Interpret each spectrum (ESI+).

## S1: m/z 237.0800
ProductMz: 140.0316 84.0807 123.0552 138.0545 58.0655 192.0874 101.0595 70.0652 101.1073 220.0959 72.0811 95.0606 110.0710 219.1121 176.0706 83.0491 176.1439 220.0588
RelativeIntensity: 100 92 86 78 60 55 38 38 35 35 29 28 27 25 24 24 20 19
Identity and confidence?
Low-mass fragments fit 123.0552 C6H7N2O+, 110.0710 C5H8N3+, 101.0595 C5H9O2+, 95.0606 C5H7N2+, 84.0807 C5H10N+, 72.0811 C4H10N+, 70.0652 C4H8N+, 58.0655 C3H8N+. No formula scored well. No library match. Elutes at 27 s.

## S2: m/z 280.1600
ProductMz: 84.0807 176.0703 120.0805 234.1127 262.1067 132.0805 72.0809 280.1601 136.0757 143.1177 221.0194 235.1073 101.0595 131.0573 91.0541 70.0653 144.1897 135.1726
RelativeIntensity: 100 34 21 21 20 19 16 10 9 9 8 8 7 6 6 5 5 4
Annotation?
Low-mass fragments fit 72.0809 C4H10N+, 70.0653 C4H8N+. No formula scored well. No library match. Elutes at 33 s.

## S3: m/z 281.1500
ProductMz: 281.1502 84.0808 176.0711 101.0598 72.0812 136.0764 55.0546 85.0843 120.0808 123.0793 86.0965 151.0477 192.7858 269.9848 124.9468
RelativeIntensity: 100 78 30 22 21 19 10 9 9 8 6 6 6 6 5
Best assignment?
Tentative composition C14H21N2O4+. This scan alone may not settle the call. Elutes at 33 s.
Structure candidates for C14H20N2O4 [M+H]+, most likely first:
Val-Tyr, CC(C)C(N)C(=O)NC(Cc1ccc(O)cc1)C(=O)O: 0.10
not listed: 0.90

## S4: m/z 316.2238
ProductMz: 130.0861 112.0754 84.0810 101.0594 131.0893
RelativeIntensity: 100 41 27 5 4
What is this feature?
C15H30N3O4+; most likely C15H29N3O4 as [M+H]+. No structure assigned. This scan alone may not settle the call. Elutes at 169 s.

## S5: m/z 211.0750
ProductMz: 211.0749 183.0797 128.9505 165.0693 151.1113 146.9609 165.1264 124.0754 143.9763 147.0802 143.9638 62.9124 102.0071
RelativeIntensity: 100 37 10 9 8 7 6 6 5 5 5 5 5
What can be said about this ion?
Neutral losses: CO to 183.0797, CH2O2 to 165.0693. Ion formula C14H11O2+; adduct and structure open. This scan alone may not settle the call. Elutes at 185 s.

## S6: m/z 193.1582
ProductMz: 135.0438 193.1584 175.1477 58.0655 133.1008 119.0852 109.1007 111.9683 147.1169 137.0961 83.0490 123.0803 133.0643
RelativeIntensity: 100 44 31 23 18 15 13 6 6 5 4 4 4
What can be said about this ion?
Neutral losses: H2O to 175.1477. C13H21O+; most likely C13H20O as [M+H]+. No structure assigned. Some main peaks are unassigned, so the spectrum may be mixed. Elutes at 226 s.

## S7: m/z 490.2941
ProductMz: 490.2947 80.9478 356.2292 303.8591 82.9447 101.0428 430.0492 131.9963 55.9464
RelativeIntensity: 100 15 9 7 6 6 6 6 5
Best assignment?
Ion formula C26H45NNaO4S+; adduct and structure open. Another ion of the same compound would help confirm this. Elutes at 284 s.

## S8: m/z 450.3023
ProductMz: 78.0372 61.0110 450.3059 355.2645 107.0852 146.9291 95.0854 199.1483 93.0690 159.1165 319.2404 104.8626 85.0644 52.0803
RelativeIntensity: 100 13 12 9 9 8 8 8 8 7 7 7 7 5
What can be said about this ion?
Peaks explained: 78.0372 C2H8NS+, 61.0110 C2H5S+. Tentative composition C26H44NO3S+. Elutes at 285 s.

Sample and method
Organism: Rattus norvegicus
Acquired on: Q Exactive
Run details: setting: site MI; material: cecum; method: C18 reverse phase, positive mode, Q Exactive; extract: 50% MeOH
Study: CMI - SEED - Cecum Metabolomics
Keywords: rat, cecum, SEED, CMI
Accession: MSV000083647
